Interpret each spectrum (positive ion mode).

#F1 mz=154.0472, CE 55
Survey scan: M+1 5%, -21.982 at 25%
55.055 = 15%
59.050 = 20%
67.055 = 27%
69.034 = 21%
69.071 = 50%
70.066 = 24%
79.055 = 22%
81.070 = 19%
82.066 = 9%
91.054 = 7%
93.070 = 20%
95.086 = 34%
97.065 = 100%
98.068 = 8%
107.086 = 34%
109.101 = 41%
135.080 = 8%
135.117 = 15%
Ion formula C5H9NNaO3+; adduct and structure open. This ion alone may not settle the call. Much of the strong signal is not assigned to this ion. tR 75 s.

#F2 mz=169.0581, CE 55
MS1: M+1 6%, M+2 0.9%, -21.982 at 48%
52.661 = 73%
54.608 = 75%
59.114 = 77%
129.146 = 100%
Ion formula C5H10N2NaO3+; adduct and structure open. This ion alone may not settle the call. Much of the strong signal is not assigned to this ion. tR 73 s.

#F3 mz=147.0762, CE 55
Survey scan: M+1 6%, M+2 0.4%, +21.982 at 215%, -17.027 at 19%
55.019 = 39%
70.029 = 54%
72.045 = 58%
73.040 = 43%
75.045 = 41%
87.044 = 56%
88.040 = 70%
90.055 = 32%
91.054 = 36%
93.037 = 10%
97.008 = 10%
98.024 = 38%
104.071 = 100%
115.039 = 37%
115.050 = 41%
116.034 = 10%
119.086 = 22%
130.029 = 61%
Tentatively methyl 3-(carbamoylamino)propanoate, COC(=O)CCNC(N)=O (C5H10N2O3, [M+H]+). Likely class: Carboxylic acids and derivatives. (p = 0.68). tR 74 s.
Ranked candidates for C5H10N2O3 [M+H]+: methyl 3-(carbamoylamino)propanoate, COC(=O)CCNC(N)=O (68%); other (32%)
Peaks: 116.034: C4H6NO3+ (CH5N lost); 115.050: C4H7N2O2+ (CH4O lost); 104.071: C4H10NO2+ (HNCO lost); 98.024: C4H4NO2+ (CH7NO lost); 90.055: C3H8NO2+ (C2H3NO lost); 88.040: C3H6NO2+ (C2H5NO lost); 87.044: C4H7O2+ (CH4N2O lost); 75.045: C3H7O2+ (C2H4N2O lost); 73.040: C2H5N2O+ (C3H6O2 lost); 72.045: C3H6NO+ (C2H5NO2 lost); 70.029: C3H4NO+ (C2H7NO2 lost); 55.019: C3H3O+ (C2H8N2O2 lost)

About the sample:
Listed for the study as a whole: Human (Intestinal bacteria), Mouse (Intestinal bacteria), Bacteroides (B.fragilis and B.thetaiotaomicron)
Acquired on: Thermo Q-Exactive HF
Material: microbial cells
Treatment: 13C-labelled inulin tracer
Method: Fmoc-derivatization-LC-HRMS
Time: 24 h
Sample metadata: sample source: Human feces
Data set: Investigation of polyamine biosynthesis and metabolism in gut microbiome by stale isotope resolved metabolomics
